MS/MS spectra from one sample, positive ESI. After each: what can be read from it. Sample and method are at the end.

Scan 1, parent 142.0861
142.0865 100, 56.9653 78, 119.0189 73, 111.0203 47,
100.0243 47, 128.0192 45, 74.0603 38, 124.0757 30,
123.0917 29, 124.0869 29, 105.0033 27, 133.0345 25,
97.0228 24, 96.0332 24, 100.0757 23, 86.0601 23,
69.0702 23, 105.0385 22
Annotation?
Composition C7H12NO2+; not identified further. Some main peaks are unassigned, so the spectrum may be mixed. Retention 21 s.

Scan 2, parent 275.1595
128.1070 100 <C7H14NO+>, 142.1227 42 <C8H16NO+>, 174.9915 33, 193.0020 21,
275.1602 7 <C12H23N2O5+ precursor>, 110.0964 6 <C7H12N+>, 156.9808 5, 70.0654 5 <C4H8N+>,
86.0965 4 <C5H12N+>, 185.0920 4, 72.0810 4, 74.0603 3,
175.1189 3, 56.9652 3, 86.0602 3, 116.0705 3,
130.0864 3, 129.1105 2
Annotation?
Ion C12H23N2O5+, likely [M+H]+ of C12H22N2O5; structure open. Class: Carboxylic acids and derivatives. (p = 0.82). Retention 23 s.

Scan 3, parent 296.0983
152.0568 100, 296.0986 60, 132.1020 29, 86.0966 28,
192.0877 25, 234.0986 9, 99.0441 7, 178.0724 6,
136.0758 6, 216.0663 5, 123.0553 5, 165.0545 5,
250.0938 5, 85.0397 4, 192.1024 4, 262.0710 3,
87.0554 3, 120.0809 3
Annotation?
Candidate ion formulas, none certain: C11H22NO4S2+ (79% of fragment height). By mass alone: 132.1020 C6H14NO2+, 99.0441 C5H7O2+, 86.0966 C5H12N+. Commonly read as 86.0966 (leucine or isoleucine immonium), though other structures fit. Retention 25 s.

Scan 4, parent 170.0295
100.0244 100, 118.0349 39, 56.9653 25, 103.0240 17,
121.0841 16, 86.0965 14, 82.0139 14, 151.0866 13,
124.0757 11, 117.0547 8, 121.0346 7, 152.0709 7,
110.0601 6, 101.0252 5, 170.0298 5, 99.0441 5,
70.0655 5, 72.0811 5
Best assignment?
Unassigned. Retention 29 s.

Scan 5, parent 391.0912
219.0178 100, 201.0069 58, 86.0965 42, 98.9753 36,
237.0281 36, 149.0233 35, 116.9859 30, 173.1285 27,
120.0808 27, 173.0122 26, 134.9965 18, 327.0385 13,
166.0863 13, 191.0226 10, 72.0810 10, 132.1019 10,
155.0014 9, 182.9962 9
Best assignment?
Candidate ion formulas, none certain: C13H19N4O8S+ (97% of fragment height). By mass alone: 173.1285 C8H17N2O2+, 132.1019 C6H14NO2+, 120.0808 C8H10N+, 86.0965 C5H12N+, 72.0810 C4H10N+. Commonly read as 120.0808 (phenylalanine immonium), 86.0965 (leucine or isoleucine immonium), though other structures fit. Retention 30 s.

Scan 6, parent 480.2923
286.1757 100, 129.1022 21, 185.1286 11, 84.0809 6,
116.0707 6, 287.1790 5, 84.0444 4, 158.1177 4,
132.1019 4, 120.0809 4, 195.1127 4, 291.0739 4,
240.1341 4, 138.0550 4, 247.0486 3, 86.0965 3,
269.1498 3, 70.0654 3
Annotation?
By mass alone: 129.1022 C6H13N2O+, 116.0707 C5H10NO2+, 84.0809 C5H10N+. Retention 32 s.

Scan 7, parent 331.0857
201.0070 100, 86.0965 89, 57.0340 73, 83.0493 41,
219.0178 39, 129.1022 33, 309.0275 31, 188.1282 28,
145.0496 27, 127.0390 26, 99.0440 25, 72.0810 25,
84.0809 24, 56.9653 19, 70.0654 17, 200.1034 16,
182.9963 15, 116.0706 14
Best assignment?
By mass alone: 145.0496 C6H9O4+, 129.1022 C6H13N2O+, 127.0390 C6H7O3+, 116.0706 C5H10NO2+, 99.0440 C5H7O2+, 86.0965 C5H12N+, 84.0809 C5H10N+, 83.0493 C5H7O+, 72.0810 C4H10N+, 70.0654 C4H8N+, 57.0340 C3H5O+. Commonly read as 86.0965 (leucine or isoleucine immonium), 84.0809 (lysine or pipecolate immonium), 70.0654 (proline immonium), though other structures fit. Retention 35 s.

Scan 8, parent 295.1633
86.0965 100 <C5H12N+>, 151.0615 34, 84.0809 16 <C5H10N+>, 295.1614 14,
120.0808 14 <C8H10N+>, 196.0944 13, 137.0597 10 <C8H9O2+>, 166.0863 7 <C9H12NO2+>,
182.0813 6 <C9H12NO3+>, 129.1022 6 <C6H13N2O+>, 191.0927 5, 84.0445 5 <C4H6NO+>,
69.0702 5 <C5H9+>, 276.1346 5, 83.0605 4 <C4H7N2+>, 231.1126 4,
173.0807 4, 155.0703 4
What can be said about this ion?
Tentatively H-Leu-Tyr-OH, CC(C)CC(N)C(=O)NC(Cc1ccc(O)cc1)C(=O)O or a related isomer (C15H22N2O4, [M+H]+). (p = 0.51). Retention 41 s.
Possible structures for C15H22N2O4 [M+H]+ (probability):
0.51 H-Leu-Tyr-OH, CC(C)CC(N)C(=O)NC(Cc1ccc(O)cc1)C(=O)O
0.11 Ile-Tyr, CCC(C)C(N)C(=O)NC(Cc1ccc(O)cc1)C(=O)O
0.38 something else

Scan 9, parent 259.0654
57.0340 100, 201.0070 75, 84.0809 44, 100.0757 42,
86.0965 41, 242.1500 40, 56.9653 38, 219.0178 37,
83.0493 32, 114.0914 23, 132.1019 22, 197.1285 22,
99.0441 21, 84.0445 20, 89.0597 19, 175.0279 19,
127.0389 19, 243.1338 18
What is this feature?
By mass alone: 127.0389 C6H7O3+, 99.0441 C5H7O2+, 89.0597 C4H9O2+, 83.0493 C5H7O+, 57.0340 C3H5O+. Commonly read as 89.0597 (polyethylene glycol unit), though other structures fit. Retention 41 s.

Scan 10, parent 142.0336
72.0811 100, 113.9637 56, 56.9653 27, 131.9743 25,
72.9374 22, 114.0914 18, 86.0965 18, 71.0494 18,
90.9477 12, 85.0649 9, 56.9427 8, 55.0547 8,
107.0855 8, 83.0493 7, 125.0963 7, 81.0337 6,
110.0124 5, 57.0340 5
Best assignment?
By mass alone: 83.0493 C5H7O+, 81.0337 C5H5O+, 55.0547 C4H7+. Retention 42 s.

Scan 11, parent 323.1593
176.1070 100 <C11H14NO+>, 277.0955 79 <C14H15NO5+•>, 233.0696 21, 207.0540 15,
180.0879 14, 158.0965 12 <C11H12N+>, 251.0801 11, 163.0278 11,
120.0808 10 <C8H10N+>, 189.0434 7, 127.0390 5 <C6H7O3+>, 278.0987 5,
57.0340 5 <C3H5O+>, 323.1595 5 <C16H23N2O5+ precursor>, 201.0068 4, 83.0493 4 <C5H7O+>,
70.0654 4 <C4H8N+>, 220.1194 4
Identity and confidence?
Ion C16H23N2O5+, likely [M+H]+ of C16H22N2O5; structure open. A better scan would help confirm this. (p = 0.81). Retention 42 s.

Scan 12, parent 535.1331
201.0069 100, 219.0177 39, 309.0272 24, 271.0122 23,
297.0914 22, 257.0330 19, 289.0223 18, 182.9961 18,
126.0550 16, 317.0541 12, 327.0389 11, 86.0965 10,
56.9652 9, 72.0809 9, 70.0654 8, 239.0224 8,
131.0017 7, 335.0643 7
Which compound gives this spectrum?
By mass alone: 126.0550 C6H8NO2+, 86.0965 C5H12N+, 72.0809 C4H10N+, 70.0654 C4H8N+. Retention 44 s.

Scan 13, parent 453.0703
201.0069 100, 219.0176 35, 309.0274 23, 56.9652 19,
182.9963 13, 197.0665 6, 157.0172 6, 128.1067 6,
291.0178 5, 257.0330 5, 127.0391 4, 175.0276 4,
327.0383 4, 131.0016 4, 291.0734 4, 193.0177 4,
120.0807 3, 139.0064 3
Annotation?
Candidate ion formulas, none certain: C17H17N4O9S+ (93% of fragment height). By mass alone: 128.1067 C7H14NO+. Retention 45 s.

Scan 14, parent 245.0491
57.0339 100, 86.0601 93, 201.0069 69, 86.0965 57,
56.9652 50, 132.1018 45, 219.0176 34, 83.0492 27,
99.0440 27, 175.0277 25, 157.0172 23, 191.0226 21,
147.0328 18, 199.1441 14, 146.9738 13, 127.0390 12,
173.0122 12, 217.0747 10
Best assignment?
By mass alone: 127.0390 C6H7O3+, 99.0440 C5H7O2+, 83.0492 C5H7O+, 57.0339 C3H5O+. Retention 45 s.

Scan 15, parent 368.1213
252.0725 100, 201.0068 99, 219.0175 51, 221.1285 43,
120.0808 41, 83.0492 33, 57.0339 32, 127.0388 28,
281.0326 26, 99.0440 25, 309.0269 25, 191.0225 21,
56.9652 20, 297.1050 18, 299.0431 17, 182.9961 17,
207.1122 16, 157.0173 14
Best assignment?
By mass alone: 127.0388 C6H7O3+, 120.0808 C8H10N+, 99.0440 C5H7O2+, 83.0492 C5H7O+, 57.0339 C3H5O+. Commonly read as 120.0808 (phenylalanine immonium), though other structures fit. Retention 46 s.

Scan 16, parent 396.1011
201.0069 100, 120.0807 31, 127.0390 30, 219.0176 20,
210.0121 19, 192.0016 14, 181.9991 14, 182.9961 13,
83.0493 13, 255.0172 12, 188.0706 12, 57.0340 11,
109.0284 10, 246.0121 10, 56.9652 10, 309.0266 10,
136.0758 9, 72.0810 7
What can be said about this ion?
By mass alone: 136.0758 C8H10NO+, 127.0390 C6H7O3+, 120.0807 C8H10N+, 109.0284 C6H5O2+, 83.0493 C5H7O+, 72.0810 C4H10N+, 57.0340 C3H5O+. Commonly read as 120.0807 (phenylalanine immonium), though other structures fit. Retention 47 s.

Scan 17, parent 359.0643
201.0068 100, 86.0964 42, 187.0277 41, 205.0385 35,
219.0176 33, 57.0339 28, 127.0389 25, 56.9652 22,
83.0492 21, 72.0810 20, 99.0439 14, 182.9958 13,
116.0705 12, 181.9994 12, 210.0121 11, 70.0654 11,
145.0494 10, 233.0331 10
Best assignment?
By mass alone: 127.0389 C6H7O3+, 116.0705 C5H10NO2+, 99.0439 C5H7O2+, 86.0964 C5H12N+, 83.0492 C5H7O+, 72.0810 C4H10N+, 70.0654 C4H8N+, 57.0339 C3H5O+. Commonly read as 86.0964 (leucine or isoleucine immonium), though other structures fit. Retention 49 s.

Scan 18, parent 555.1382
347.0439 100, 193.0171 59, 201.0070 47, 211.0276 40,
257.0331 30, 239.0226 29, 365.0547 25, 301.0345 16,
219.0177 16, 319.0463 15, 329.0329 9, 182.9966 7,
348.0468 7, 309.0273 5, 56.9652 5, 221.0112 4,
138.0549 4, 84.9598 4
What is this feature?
Candidate ion formulas, none certain: C22H27N4O11S+ (95% of fragment height). Retention 50 s.

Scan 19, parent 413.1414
303.1407 100, 136.0618 53 <C5H6N5+>, 162.0410 40 <C6H4N5O+>, 70.0654 38 <C4H8N+>,
281.0990 32 <C10H13N6O4+>, 240.0180 31, 258.0284 30, 213.1235 26 <C10H17N2O3+>,
142.1226 18 <C8H16NO+>, 395.1290 12, 116.0704 9 <C5H10NO2+>, 120.0656 9 <C4H10NO3+>,
239.0870 9 <C7H15N2O7+>, 110.0710 8 <C5H8N3+>, 86.0965 8 <C5H12N+>, 72.0809 6 <C4H10N+>,
229.1546 6, 87.0440 6 <C4H7O2+>
Identity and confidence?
Best ion formula, uncertain: C15H21N6O8+. Class: Purine nucleosides. (p = 0.83). Retention 63 s.

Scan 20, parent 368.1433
297.1050 100 <C11H18N2NaO6+>, 368.1432 91 <C14H23N3NaO7+ precursor>, 321.1219 40, 120.0807 39 <C8H10N+>,
223.1078 39 <C11H15N2O3+>, 156.0268 28 <C4H7NNaO4+>, 136.0757 19 <C8H10NO+>, 72.0811 16 <C4H10N+>,
159.1127 15 <C7H15N2O2+>, 70.0655 14 <C4H8N+>, 277.0956 13 <C14H15NO5+•>, 279.0948 13 <C11H16N2NaO5+>,
176.1072 12 <C11H14NO+>, 322.1248 12, 233.0702 11, 86.0964 10 <C5H12N+>,
221.1287 9 <C12H17N2O2+>, 315.1341 8
Annotation?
Ion C14H23N3NaO7+, likely [M+Na]+ of C14H23N3O7; structure open. This ion alone may not settle the call. (p = 0.78). Retention 68 s.

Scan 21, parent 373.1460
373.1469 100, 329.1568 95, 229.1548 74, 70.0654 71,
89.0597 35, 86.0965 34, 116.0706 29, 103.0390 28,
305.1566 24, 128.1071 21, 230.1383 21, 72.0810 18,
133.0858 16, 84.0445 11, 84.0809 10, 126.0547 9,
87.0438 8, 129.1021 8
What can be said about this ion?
Candidate ion formulas, none certain: C13H21N6O7+ (97% of fragment height). Losses from the precursor: CO2 to 329.1568. By mass alone: 129.1021 C6H13N2O+, 128.1071 C7H14NO+, 126.0547 C6H8NO2+, 116.0706 C5H10NO2+, 103.0390 C4H7O3+, 89.0597 C4H9O2+, 87.0438 C4H7O2+, 86.0965 C5H12N+, 84.0809 C5H10N+, 84.0445 C4H6NO+, 72.0810 C4H10N+, 70.0654 C4H8N+. Commonly read as 89.0597 (polyethylene glycol unit), 86.0965 (leucine or isoleucine immonium), 70.0654 (proline immonium), though other structures fit. Retention 90 s.

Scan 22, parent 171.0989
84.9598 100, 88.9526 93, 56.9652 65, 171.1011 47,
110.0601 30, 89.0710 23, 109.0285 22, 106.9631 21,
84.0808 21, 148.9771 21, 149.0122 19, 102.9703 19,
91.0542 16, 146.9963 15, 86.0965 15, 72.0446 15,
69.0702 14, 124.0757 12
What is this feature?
By mass alone: 124.0757 C7H10NO+, 110.0601 C6H8NO+. Retention 91 s.

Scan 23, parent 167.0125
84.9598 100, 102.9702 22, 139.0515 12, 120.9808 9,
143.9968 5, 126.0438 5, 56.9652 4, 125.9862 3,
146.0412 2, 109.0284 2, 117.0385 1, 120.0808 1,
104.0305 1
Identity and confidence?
Likely calcium adduct ion: CaC5H7N2O2+. (p = 0.89). Retention 93 s.

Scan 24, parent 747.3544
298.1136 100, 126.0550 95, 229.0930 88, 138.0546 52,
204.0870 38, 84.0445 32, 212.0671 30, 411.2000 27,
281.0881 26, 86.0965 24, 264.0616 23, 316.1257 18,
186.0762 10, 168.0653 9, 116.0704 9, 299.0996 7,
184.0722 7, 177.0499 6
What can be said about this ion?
By mass alone: 168.0653 C8H10NO3+, 126.0550 C6H8NO2+, 116.0704 C5H10NO2+, 86.0965 C5H12N+, 84.0445 C4H6NO+. Commonly read as 84.0445 (glutamate or glutamine fragment), though other structures fit. Retention 104 s.

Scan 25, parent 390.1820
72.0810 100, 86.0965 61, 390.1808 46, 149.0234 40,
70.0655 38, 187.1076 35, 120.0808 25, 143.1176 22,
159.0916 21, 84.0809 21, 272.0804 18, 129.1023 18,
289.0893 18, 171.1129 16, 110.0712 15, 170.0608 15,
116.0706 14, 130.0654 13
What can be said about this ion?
Candidate ion formulas, none certain: C20H25FN3O4+ (96% of fragment height). The first would be C20H24FN3O4 as [M+H]+. If C20H25FN3O4+: fragments: 187.1076 C8H15N2O3+, 171.1129 C8H15N2O2+, 159.0916 C10H11N2+, 149.0234 C8H5O3+, 143.1176 C7H15N2O+, 129.1023 C6H13N2O+, 120.0808 C8H10N+, 116.0706 C5H10NO2+, 110.0712 C5H8N3+, 86.0965 C5H12N+, 84.0809 C5H10N+, 72.0810 C4H10N+, 70.0655 C4H8N+. Retention 120 s.

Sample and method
Source: Homo sapiens
Acquired on: Q Exactive
Study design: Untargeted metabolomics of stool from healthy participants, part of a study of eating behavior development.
Material: stool
Extract: ethanol-water (9:1)
Clinical group: healthy
Method: C18 RP-UHPLC, Q Exactive, positive mode
Study: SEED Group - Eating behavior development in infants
